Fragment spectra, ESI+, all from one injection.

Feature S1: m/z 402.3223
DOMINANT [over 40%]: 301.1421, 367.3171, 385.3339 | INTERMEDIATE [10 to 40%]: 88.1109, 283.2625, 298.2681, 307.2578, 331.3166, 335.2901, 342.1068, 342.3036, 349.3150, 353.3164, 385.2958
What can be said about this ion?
Precursor loses NH3 to 385.2958. By mass alone: 88.1109 C5H14N+. Retention 2.6 min.

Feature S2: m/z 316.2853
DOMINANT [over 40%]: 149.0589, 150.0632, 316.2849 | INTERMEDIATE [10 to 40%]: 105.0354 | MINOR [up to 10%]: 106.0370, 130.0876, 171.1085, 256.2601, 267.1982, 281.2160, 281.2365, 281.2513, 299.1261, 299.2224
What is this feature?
Best ion formula, uncertain: C18H38NO3+. A better scan would help confirm this. Retention 0.6 min.

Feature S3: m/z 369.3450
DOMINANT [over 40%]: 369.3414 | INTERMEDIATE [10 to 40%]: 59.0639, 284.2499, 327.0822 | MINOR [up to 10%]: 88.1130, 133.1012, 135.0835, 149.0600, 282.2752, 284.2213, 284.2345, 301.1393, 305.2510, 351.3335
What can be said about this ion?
Precursor loses H2O to 351.3335. By mass alone: 133.1012 C10H13+, 88.1130 C5H14N+. Retention 1.9 min.

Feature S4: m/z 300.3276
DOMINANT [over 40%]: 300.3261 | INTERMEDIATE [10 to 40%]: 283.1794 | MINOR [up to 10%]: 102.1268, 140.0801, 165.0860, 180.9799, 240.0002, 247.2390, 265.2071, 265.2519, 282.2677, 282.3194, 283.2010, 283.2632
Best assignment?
Unknown. Retention 11.4 min.

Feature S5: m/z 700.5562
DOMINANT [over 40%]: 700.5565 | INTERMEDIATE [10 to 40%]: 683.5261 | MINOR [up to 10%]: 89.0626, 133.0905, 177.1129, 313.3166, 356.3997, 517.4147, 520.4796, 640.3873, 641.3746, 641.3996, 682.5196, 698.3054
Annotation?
Best ion formula, uncertain: C36H78NO11+. A better scan would help confirm this. Retention 3.2 min.

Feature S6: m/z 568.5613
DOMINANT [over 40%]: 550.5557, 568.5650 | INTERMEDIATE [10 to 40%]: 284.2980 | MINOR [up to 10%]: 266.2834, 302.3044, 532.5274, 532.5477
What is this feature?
Likely inorganic or metal-containing ion. Retention 7.6 min.

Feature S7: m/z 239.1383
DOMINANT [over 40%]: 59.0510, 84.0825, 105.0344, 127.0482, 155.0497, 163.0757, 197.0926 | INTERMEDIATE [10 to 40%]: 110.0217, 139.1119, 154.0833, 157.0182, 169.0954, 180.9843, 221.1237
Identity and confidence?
By mass alone: 139.1119 C9H15O+. Retention 1.2 min.

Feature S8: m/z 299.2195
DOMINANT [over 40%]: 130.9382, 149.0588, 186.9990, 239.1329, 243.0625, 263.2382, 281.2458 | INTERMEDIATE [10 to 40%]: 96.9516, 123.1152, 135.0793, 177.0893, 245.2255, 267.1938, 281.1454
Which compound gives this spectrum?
Unassigned. Retention 0.9 min.

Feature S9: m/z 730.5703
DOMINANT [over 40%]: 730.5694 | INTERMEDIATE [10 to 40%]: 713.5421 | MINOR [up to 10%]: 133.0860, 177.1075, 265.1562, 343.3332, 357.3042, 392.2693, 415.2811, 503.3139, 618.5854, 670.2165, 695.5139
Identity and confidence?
Precursor loses NH3 to 713.5421. By mass alone: 133.0860 C6H13O3+. Often a marker: 133.0860 (polyethylene glycol unit); isomers are possible. Retention 2.8 min.

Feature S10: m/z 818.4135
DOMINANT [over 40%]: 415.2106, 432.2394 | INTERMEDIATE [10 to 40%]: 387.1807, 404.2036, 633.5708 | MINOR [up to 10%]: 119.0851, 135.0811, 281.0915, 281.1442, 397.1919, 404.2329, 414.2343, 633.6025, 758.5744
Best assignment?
By mass alone: 135.0811 C9H11O+, 119.0851 C9H11+. Retention 0.7 min.

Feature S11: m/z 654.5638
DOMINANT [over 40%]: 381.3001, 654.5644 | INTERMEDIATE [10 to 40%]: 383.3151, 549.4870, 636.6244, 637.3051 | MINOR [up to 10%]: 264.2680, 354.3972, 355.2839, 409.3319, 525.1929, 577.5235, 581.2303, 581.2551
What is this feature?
Ion C39H76NO6+, likely [M+NH4]+ of C39H72O6; structure open. Class: Glycerolipids. Retention 8.4 min.
Peaks:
  654.5644 C39H76NO6+ precursor
  549.4870 C35H65O4+
  409.3319 C25H45O4+
  383.3151 C23H43O4+
  381.3001 C23H41O4+
  355.2839 C21H39O4+
  264.2680 C18H34N+

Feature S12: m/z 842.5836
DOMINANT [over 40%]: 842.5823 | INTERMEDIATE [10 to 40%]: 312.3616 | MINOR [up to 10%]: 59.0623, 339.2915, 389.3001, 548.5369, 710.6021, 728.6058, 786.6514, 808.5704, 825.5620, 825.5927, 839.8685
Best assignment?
Best ion formula, uncertain: C50H76N5O6+. Another ion of the same compound would help confirm this. Retention 5.7 min.

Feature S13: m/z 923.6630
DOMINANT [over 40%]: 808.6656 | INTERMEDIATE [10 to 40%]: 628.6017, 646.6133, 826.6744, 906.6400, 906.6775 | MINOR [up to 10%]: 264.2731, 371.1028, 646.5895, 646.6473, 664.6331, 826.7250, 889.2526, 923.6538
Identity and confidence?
A weak lead: SHexCer 42:2;O3, C48H91NO12S, [M+NH4]+. Another ion of the same compound would help confirm this. Retention 6.7 min.
Peaks:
  923.6538 C48H95N2O12S+ precursor
  826.6744 C48H92NO9+
  808.6656 C45H94NO8S+
  646.6473 C43H84NO2+
  646.6133 C42H80NO3+
  646.5895 C45H76NO+

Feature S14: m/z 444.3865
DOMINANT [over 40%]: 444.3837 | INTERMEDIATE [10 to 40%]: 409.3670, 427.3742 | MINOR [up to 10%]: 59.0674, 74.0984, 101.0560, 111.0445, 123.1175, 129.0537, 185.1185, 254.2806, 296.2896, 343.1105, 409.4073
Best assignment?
By mass alone: 123.1175 C9H15+, 111.0445 C6H7O2+. Retention 4.9 min.

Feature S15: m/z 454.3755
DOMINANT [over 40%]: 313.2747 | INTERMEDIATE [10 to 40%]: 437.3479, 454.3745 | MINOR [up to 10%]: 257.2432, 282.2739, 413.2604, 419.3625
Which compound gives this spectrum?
Best ion formula, uncertain: C23H52NO7+. A better scan would help confirm this. Much of the strong signal is not assigned to this ion. Retention 1.5 min.

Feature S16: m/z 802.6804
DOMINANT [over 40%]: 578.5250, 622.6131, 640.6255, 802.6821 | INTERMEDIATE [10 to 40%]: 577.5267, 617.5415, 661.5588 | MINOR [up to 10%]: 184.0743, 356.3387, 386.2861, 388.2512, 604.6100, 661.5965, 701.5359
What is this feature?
Precursor loses C6H10O5 to 640.6255, C6H12O6 to 622.6131. Retention 6.8 min.

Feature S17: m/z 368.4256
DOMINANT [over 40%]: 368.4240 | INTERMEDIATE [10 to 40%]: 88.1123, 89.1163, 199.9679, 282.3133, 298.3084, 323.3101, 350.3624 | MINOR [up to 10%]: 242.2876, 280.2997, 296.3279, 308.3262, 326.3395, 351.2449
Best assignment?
Best ion formula, uncertain: C25H54N+. Retention 4.8 min.

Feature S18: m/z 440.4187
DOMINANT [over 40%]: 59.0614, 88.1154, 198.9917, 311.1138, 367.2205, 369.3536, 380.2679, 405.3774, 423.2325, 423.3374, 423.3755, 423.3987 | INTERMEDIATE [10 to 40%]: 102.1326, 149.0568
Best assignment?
No confident match or formula. Retention 3.5 min.

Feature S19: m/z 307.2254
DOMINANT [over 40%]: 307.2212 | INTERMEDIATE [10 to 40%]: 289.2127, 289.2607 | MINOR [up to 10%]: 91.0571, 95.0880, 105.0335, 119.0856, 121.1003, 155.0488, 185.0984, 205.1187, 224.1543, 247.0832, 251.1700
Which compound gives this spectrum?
Precursor loses H2O to 289.2127. By mass alone: 121.1003 C9H13+, 119.0856 C9H11+. Retention 1.0 min.

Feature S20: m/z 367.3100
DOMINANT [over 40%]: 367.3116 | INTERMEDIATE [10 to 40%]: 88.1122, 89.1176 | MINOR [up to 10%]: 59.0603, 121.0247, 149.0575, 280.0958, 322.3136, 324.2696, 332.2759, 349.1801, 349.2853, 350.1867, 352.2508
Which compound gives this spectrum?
By mass alone: 88.1122 C5H14N+, 59.0603 C2H7N2+. Retention 1.0 min.

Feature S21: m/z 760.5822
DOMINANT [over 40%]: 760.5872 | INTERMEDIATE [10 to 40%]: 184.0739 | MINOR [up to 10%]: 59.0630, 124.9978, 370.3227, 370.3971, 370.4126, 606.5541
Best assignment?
Ion C42H83NO8P+, likely [M+H]+ of C42H82NO8P; structure open. Class: Glycerophospholipids. Retention 3.9 min.
Peaks:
  760.5872 C42H83NO8P+ precursor
  606.5541 C35H77NO4P+
  184.0739 C5H15NO4P+

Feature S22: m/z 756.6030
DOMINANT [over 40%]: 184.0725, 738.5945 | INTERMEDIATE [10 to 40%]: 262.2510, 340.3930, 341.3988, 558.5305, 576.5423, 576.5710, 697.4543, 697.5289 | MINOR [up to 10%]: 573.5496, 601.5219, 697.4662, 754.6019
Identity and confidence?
Best ion formula, uncertain: C42H83N3O6P+. Retention 6.5 min.
Peaks:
  697.5289 C39H74N2O6P+
  576.5710 C38H74NO2+
  576.5423 C36H70N3O2+
  340.3930 C23H50N+
  262.2510 C18H32N+

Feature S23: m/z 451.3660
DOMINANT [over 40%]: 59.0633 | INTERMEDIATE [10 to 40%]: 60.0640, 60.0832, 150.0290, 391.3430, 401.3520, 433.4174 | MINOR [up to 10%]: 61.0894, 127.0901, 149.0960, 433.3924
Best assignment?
Precursor loses C2H4O2 to 391.3430. By mass alone: 150.0290 C6H4N3O2+. Retention 3.7 min.

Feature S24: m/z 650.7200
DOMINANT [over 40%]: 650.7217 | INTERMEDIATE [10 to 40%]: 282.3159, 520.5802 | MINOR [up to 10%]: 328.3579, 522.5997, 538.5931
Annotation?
Tentative formulas, best first: C44H92NO+ (86% of fragment height). If C44H92NO+: peaks explained: 538.5931 C36H76NO+, 520.5802 C36H74N+, 328.3579 C21H46NO+, 282.3159 C19H40N+. Retention 12.0 min.

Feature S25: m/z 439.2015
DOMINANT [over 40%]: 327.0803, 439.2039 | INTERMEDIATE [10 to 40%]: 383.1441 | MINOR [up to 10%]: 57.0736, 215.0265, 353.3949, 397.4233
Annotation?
Best ion formula, uncertain: C26H32O4P+. May be an in-source fragment. Retention 7.6 min.

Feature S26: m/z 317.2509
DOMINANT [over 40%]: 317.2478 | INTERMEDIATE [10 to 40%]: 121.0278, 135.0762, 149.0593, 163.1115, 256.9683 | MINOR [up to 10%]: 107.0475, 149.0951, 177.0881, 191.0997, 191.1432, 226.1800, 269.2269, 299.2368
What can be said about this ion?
Unknown. Retention 3.1 min.

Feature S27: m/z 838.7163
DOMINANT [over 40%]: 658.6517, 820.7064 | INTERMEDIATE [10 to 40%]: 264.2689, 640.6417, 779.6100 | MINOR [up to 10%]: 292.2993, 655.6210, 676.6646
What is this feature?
Composition C50H96NO8+; not identified further. Retention 8.4 min.

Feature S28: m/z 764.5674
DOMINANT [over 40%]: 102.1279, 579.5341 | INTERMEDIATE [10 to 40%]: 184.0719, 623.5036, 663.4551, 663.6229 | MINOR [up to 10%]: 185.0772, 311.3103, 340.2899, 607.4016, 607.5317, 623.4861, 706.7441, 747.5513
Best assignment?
By mass alone: 102.1279 C6H16N+. Retention 9.1 min.

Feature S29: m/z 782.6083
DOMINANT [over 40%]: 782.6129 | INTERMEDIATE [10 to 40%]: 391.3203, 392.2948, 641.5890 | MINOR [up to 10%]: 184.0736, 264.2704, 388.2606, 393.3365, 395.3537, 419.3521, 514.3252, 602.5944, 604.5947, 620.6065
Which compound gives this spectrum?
Precursor loses C2H8NO4P to 641.5890. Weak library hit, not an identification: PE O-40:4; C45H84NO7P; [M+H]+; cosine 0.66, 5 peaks. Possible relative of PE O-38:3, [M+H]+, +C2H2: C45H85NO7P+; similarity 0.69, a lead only. Retention 7.9 min.

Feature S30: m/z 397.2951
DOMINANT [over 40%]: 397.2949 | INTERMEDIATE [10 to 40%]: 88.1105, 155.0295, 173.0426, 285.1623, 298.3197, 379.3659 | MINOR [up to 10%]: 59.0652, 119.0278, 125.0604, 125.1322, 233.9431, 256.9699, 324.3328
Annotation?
By mass alone: 125.1322 C9H17+, 125.0604 C7H9O2+. Retention 3.5 min.

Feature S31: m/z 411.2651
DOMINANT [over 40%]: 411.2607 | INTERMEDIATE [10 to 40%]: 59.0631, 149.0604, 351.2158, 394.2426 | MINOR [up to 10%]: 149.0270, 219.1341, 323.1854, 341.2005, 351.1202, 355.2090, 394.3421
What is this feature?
Best ion formula, uncertain: C25H35N2O3+. Retention 1.7 min.

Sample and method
Species: Mus musculus
Material: dorsal root ganglia
Strain: C57BL/6
Treatment: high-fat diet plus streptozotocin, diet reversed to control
Time: 24 weeks of age
Data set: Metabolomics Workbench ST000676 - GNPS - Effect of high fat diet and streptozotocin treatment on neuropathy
